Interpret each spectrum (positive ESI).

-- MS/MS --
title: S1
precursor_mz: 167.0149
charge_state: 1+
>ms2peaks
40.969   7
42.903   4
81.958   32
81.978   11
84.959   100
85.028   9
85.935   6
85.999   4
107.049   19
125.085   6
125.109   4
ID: Likely inorganic or metal-containing ion. Retention 13.3 min.

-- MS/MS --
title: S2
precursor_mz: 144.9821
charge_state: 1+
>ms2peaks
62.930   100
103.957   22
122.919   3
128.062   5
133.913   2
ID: Ion formula probably C2H7ClO3P+. Much of the strong signal is not assigned to this ion. Retention 13.3 min.

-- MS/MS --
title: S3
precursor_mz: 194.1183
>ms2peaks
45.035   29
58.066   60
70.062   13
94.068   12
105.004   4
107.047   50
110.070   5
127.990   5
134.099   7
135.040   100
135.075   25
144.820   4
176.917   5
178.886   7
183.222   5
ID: Composition C11H16NO2+; not identified further. A better scan would help confirm this. Much of the strong signal is not assigned to this ion. Retention 13.4 min.

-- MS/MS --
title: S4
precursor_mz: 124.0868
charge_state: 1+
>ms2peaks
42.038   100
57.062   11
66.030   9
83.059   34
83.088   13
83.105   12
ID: Composition C6H10N3+; not identified further. A better scan would help confirm this. Much of the strong signal is not assigned to this ion. Retention 13.4 min.

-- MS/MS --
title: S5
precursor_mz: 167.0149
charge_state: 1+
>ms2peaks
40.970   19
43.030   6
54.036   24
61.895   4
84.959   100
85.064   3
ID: Likely inorganic or metal-containing ion. Retention 13.4 min.

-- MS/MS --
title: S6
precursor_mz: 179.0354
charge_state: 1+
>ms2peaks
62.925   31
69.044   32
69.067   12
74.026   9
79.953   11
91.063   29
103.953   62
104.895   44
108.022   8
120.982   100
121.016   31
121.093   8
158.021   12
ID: Likely inorganic or metal-containing ion. A better scan would help confirm this. Retention 13.4 min.

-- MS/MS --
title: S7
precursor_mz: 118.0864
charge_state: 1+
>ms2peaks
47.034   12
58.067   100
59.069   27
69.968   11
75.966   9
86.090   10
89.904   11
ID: Composition C5H12NO2+; not identified further. Much of the strong signal is not assigned to this ion. Retention 13.5 min.

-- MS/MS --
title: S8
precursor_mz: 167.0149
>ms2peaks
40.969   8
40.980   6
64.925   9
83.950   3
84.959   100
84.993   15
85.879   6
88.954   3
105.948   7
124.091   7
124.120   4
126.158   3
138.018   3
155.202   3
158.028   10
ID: Likely inorganic or metal-containing ion. A better scan would help confirm this. Retention 13.6 min.

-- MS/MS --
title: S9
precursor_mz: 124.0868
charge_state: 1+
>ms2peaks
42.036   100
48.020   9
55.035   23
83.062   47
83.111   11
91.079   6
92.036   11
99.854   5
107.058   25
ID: Composition C6H10N3+; not identified further. A better scan would help confirm this. Much of the strong signal is not assigned to this ion. Retention 13.6 min.

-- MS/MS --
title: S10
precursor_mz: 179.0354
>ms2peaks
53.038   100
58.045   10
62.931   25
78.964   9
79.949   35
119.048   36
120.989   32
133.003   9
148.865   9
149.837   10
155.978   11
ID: Likely inorganic or metal-containing ion. A better scan would help confirm this. Retention 13.6 min.

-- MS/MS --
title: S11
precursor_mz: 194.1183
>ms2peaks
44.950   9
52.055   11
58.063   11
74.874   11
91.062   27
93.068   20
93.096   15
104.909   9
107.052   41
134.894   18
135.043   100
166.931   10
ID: Ion C11H16NO2+, likely [M+H]+ of C11H15NO2; structure open. Retention 13.6 min.
Fragment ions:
  135.043 C8H7O2+ (C3H9N lost)

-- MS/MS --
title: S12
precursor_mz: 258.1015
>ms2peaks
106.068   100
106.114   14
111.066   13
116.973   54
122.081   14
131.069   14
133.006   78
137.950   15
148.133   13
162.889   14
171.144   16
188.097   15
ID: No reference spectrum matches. Formula: undetermined. By mass alone: 148.133 C7H18NO2+, 122.081 C4H12NO3+, 111.066 C4H7N4+. Retention 13.7 min.

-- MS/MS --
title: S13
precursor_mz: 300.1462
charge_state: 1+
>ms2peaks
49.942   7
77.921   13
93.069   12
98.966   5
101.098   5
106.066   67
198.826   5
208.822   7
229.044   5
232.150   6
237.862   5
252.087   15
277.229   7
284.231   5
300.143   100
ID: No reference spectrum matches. Formula: undetermined. By mass alone: 106.066 C7H8N+, 93.069 C7H9+. Retention 13.8 min.

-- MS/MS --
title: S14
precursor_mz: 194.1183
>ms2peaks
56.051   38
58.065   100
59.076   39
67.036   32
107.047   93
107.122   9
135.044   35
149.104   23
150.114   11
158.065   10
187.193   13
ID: Ion C11H16NO2+, likely [M+H]+ of C11H15NO2; structure open. Much of the strong signal is not assigned to this ion. Retention 13.8 min.

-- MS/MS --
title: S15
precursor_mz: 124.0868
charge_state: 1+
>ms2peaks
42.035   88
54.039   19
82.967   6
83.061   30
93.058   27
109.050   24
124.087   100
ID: Ion formula probably C6H10N3+. Retention 13.9 min.

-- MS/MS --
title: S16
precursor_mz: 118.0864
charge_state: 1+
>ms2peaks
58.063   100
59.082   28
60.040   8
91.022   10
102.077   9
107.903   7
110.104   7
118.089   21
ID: Composition C5H12NO2+; not identified further. Much of the strong signal is not assigned to this ion. Retention 13.9 min.

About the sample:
Species: Arabidopsis thaliana
Study design: Arabidopsis lines carrying introduced genes (lines 111 and 133) are compared with wild-type control plants by untargeted metabolomics and lipidomics.
This injection: method: Q-TOF positive MS/MS; genotype: transgenic line 133 (introduced gene)
Dataset: Metabolomics Workbench ST000320 - GNPS - Single treatment gene impact on Arabidopsis metabolites
